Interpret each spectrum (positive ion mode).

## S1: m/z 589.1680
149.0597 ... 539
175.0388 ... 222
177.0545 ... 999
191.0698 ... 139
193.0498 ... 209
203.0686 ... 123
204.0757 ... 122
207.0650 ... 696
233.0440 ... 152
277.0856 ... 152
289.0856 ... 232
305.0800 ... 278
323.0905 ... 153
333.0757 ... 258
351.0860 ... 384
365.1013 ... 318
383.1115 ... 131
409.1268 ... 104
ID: No confident formula. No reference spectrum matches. RT = 5.3 min

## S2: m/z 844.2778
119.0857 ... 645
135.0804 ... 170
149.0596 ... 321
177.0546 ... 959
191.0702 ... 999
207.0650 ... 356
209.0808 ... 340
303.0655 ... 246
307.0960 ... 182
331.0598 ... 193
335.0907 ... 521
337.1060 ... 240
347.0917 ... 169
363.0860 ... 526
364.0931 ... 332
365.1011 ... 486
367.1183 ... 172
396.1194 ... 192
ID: Fragments with one fitting formula: 135.0804 C9H11O+, 119.0857 C9H11+. No confident formula. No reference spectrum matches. RT = 5.3 min

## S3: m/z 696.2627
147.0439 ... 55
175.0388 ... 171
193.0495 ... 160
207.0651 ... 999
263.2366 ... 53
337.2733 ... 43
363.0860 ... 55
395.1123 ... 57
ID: Ranked ion formulas (unconfirmed): C29H47NO16P+ (100% of fragment height). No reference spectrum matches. RT = 5.4 min

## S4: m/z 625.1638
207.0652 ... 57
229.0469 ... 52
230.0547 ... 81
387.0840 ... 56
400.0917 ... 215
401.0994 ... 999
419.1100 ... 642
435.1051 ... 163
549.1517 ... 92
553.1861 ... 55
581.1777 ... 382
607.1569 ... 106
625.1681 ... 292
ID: Ranked ion formulas (unconfirmed): C28H30N2NaO13+ (94% of fragment height). If right, neutral C28H30N2O13, [M+Na]+. If C28H30N2NaO13+: assigned ions: 607.1569 C28H28N2NaO12+, 581.1777 C27H30N2NaO11+. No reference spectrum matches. RT = 5.4 min

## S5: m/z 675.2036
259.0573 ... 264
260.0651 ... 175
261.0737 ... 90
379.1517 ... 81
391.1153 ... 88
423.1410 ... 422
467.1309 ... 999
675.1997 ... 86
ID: Fragments: 467.1309 C23H24NaO9+, 423.1410 C22H24NaO7+, 259.0573 C12H12NaO5+. C34H36NaO13+; most likely C34H36O13 as [M+Na]+. No structure assigned. RT = 5.4 min

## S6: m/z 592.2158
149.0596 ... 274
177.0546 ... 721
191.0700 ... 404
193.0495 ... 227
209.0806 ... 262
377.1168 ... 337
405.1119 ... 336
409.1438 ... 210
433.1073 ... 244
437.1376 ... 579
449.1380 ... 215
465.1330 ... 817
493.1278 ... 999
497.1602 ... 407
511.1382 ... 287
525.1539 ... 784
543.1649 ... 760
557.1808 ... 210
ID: Neutral losses: H2O + NH3 to 557.1808. Main product ions: 493.1278 C30H21O7+, 465.1330 C29H21O6+. C32H34NO10+; most likely C32H30O10 as [M+NH4]+. No structure assigned. RT = 5.4 min

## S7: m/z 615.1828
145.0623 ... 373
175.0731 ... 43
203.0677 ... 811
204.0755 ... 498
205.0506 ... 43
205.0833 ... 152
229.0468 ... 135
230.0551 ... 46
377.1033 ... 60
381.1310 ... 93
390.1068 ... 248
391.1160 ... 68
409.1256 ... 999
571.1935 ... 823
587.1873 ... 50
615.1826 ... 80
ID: Neutral losses: CO2 to 571.1935. Assigned ions: 571.1935 C31H32NaO9+, 409.1256 C21H22NaO7+. C32H32NaO11+; most likely C32H32O11 as [M+Na]+. No structure assigned. RT = 5.4 min

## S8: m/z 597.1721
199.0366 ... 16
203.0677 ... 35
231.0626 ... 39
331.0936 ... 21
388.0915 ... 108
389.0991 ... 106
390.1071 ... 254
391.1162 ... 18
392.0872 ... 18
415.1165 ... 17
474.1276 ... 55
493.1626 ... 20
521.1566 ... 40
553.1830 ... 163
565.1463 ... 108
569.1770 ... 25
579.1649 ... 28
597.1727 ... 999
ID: Neutral losses: H2O to 579.1649, CH4O to 565.1463, CO2 to 553.1830. Best ion formula, uncertain: C32H30NaO10+. Another ion of the same compound would help confirm this. RT = 5.4 min

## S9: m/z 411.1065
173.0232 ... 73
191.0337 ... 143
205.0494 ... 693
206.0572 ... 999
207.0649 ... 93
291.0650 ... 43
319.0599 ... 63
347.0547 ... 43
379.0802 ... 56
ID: Best ion formula, uncertain: C22H19O8+. RT = 5.4 min

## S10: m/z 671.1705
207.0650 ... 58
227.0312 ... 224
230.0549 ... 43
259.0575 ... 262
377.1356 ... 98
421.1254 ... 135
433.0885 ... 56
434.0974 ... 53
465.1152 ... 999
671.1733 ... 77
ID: C34H32NaO13+; most likely C34H32O13 as [M+Na]+. No structure assigned. RT = 5.5 min

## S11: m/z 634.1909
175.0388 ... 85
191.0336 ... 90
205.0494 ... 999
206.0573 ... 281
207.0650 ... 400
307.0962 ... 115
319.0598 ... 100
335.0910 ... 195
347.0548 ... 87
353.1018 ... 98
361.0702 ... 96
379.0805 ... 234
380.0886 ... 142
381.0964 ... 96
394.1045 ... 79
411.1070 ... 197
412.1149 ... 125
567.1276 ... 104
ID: Best ion formula, uncertain: C33H32NO12+. RT = 5.5 min

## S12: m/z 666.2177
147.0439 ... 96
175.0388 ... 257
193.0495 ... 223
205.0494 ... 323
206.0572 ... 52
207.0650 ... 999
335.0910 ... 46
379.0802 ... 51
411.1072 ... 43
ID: Best ion formula, uncertain: C34H36NO13+. Another ion of the same compound would help confirm this. RT = 5.5 min

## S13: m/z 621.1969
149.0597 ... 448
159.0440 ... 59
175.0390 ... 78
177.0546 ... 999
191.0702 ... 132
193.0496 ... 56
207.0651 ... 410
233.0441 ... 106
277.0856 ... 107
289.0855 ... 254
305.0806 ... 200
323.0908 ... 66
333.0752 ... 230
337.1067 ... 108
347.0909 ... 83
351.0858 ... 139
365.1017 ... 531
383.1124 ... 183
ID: C33H33O12+; most likely C33H32O12 as [M+H]+. No structure assigned. Another ion of the same compound would help confirm this. RT = 5.5 min

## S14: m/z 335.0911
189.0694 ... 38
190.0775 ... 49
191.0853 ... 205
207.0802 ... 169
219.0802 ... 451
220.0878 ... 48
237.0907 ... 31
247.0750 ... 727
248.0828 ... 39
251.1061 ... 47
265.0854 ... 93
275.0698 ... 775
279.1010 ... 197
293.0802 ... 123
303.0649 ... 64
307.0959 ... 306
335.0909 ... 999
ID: Neutral losses: C2H4O2 to 275.0698. Fragments: 247.0750 C17H11O2+, 219.0802 C16H11O+. Ion formula C20H15O5+; adduct and structure open. RT = 5.5 min

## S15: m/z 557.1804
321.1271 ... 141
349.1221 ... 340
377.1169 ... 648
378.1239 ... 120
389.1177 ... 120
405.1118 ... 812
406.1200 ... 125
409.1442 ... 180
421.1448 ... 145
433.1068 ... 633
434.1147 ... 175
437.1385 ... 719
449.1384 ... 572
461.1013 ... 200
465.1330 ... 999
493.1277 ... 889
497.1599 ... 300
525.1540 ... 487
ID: Neutral losses: C2H4O2 to 497.1599, C6H12O6 to 377.1169. C32H29O9+; most likely C32H28O9 as [M+H]+. No structure assigned. RT = 5.5 min

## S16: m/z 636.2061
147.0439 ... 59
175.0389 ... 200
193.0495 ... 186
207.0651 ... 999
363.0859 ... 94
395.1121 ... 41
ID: C33H34NO12+; most likely C33H30O12 as [M+NH4]+. No structure assigned. RT = 5.6 min

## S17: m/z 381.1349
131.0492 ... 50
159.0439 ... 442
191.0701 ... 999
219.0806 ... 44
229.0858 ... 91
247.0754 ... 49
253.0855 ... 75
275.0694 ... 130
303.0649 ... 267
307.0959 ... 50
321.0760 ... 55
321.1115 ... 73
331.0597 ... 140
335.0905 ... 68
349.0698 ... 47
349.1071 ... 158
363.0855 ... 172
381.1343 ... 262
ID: Fragments: 349.1071 C21H17O5+, 303.0649 C19H11O4+, 191.0701 C11H11O3+, 159.0439 C10H7O2+. Best ion formula, uncertain: C22H21O6+. RT = 5.6 min

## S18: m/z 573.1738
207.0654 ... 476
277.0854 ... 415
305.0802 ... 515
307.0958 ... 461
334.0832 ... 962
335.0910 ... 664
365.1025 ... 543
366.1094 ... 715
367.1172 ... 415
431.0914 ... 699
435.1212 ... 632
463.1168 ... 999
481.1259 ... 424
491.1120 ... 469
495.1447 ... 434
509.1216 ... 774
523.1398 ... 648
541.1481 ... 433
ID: Neutral losses: CH4O to 541.1481. Best ion formula, uncertain: C32H29O10+. Another ion of the same compound would help confirm this. RT = 5.6 min

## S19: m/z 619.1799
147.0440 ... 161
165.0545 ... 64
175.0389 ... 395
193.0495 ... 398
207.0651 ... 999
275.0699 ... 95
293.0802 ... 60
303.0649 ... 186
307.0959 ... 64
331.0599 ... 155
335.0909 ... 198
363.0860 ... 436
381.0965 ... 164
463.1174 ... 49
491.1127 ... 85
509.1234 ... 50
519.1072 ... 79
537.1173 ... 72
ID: Best ion formula, uncertain: C33H31O12+. RT = 5.6 min

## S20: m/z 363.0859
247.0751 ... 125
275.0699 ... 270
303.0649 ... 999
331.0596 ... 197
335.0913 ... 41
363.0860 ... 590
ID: Neutral losses: CH4O to 331.0596, C2H4O2 to 303.0649. Peaks explained: 303.0649 C19H11O4+, 275.0699 C18H11O3+. Best ion formula, uncertain: C21H15O6+. RT = 5.7 min

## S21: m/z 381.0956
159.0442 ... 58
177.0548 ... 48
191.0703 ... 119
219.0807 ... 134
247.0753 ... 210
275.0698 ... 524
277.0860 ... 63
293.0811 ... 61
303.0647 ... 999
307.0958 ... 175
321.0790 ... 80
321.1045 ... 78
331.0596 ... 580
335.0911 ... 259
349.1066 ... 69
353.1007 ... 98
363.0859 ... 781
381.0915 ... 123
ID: Neutral losses: H2O to 363.0859, CH2O2 to 335.0911, C2H2O3 to 307.0958. Best ion formula, uncertain: C21H17O7+. RT = 5.7 min

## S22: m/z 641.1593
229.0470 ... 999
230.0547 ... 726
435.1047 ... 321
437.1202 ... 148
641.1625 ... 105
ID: Best ion formula, uncertain: C33H30NaO12+. Another ion of the same compound would help confirm this. RT = 5.7 min

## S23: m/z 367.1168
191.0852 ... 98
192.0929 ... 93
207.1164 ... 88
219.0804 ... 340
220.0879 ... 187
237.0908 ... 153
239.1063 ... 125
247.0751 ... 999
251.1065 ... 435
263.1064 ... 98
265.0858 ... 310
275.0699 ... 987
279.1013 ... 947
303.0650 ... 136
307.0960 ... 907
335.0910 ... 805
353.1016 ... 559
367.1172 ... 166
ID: Neutral losses: CH4O to 335.0910, C2H4O2 to 307.0960. Fragment formulas: 307.0960 C19H15O4+, 279.1013 C18H15O3+, 275.0699 C18H11O3+, 247.0751 C17H11O2+. C21H19O6+; most likely C21H18O6 as [M+H]+. No structure assigned. RT = 5.7 min

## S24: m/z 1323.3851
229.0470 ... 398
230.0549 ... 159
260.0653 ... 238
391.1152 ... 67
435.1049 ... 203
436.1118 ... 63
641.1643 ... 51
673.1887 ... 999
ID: Main product ions: 435.1049 C22H20NaO8+, 391.1152 C21H20NaO6+, 229.0470 C11H10NaO4+. Best ion formula, uncertain: C68H68NaO26+. Much of the strong signal is not assigned to this ion. RT = 5.7 min

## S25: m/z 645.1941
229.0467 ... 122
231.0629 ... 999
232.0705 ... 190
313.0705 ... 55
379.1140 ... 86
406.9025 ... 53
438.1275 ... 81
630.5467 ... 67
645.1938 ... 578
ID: Best ion formula, uncertain: C33H34NaO12+. RT = 5.7 min

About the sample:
Source: Stachytarpheta cayennensis
Instrument: Q Exactive
Run details: extract: methanol-water (4:1); method: C18 reverse phase, positive mode, Q Exactive; latitude and longitude as deposited: 21.64 N, 158.05 W; material: plant
Dataset: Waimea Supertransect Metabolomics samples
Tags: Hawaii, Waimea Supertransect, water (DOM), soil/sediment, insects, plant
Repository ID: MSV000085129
